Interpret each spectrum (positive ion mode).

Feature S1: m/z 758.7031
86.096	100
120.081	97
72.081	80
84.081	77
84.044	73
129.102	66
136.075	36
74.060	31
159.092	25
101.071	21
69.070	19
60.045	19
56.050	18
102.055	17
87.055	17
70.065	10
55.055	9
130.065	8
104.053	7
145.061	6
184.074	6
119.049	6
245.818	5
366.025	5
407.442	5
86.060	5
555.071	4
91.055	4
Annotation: Formula: undetermined. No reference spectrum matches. Observed at 232 s.

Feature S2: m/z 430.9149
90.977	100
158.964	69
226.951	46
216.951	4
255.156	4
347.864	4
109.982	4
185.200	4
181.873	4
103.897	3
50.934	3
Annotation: Reads as salt cluster ion (C6H6O12Na7+). Observed at 388 s.

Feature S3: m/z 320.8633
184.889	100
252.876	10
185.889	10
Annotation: Reads as inorganic or metal-containing ion. Observed at 474 s.

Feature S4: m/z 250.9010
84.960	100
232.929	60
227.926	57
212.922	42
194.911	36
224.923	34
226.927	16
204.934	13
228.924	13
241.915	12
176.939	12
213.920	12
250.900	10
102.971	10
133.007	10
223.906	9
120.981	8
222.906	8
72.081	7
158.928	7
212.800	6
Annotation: Reads as inorganic or metal-containing ion. Observed at 13 s.

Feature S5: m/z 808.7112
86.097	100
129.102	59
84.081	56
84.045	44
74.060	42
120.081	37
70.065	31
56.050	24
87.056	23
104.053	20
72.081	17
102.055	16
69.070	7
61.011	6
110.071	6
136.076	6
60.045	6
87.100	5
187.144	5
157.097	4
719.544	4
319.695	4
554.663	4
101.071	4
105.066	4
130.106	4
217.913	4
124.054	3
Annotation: Formula: undetermined. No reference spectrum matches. Observed at 240 s.

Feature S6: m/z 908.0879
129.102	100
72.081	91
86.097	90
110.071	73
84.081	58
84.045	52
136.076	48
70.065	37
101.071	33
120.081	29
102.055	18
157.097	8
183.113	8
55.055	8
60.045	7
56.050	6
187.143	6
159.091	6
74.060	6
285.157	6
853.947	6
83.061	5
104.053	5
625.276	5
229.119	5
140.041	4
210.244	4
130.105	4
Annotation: Formula: undetermined. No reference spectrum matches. Observed at 231 s.

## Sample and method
Sample metadata: blank or medium control
